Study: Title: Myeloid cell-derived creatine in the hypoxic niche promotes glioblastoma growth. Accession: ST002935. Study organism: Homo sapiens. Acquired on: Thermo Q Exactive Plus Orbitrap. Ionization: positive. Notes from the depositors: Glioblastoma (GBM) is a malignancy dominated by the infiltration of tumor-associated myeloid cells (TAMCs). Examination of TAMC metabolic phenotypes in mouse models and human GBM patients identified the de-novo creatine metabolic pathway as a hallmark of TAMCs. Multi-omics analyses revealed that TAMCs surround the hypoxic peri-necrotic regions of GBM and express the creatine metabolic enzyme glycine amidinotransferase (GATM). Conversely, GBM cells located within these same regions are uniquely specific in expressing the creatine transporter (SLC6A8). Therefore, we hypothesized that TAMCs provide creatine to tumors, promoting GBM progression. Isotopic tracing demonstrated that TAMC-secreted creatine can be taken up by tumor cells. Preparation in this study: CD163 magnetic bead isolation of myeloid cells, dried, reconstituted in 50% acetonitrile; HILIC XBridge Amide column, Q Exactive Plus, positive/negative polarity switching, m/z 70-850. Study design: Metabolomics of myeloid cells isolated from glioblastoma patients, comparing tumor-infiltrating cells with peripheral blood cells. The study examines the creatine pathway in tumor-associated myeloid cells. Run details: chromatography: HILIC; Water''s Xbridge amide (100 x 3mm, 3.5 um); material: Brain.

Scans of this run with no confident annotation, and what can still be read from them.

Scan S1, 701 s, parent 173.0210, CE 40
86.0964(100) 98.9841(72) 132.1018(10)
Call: Unknown.

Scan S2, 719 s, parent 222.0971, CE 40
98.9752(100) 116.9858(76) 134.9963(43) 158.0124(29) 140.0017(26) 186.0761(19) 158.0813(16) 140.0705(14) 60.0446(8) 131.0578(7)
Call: Tentative composition C8H16NO6+. The call may need more than this one scan. Much of the strong signal is not assigned to this ion. The spectrum may be mixed.

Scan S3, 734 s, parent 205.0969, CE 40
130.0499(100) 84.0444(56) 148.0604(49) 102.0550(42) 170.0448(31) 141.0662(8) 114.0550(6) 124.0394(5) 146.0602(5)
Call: Tentative composition C11H13N2O2+. Much of the strong signal is not assigned to this ion. The spectrum may be mixed.

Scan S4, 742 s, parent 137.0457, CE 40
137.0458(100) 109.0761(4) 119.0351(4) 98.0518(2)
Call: Neutral losses: H2O to 119.0351. Tentative composition C5H5N4O+. The spectrum may be mixed.

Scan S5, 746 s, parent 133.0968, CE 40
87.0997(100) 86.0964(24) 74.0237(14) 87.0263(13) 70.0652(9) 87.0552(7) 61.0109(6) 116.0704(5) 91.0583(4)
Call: Composition C5H13N2O2+; not identified further. Much of the strong signal is not assigned to this ion. The spectrum may be mixed.

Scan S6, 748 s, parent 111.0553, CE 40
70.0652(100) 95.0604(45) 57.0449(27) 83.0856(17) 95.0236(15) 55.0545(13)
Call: Tentative composition C5H7N2O+. Much of the strong signal is not assigned to this ion.

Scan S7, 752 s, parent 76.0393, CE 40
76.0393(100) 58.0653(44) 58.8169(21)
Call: Composition C2H6NO2+; not identified further. This scan alone may not settle the call.

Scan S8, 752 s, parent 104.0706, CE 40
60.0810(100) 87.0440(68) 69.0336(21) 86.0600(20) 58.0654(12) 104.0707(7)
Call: Neutral losses: NH3 to 87.0440, CO2 to 60.0810. C4H10NO2+; most likely C4H9NO2 as [M+H]+. No structure assigned. (p = 0.88) The spectrum may be mixed.
Candidates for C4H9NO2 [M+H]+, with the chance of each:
31% gamma-Aminobutyric acid, NCCCC(=O)O
4% 3-Aminobutanoic acid, CC(N)CC(=O)O
65% other
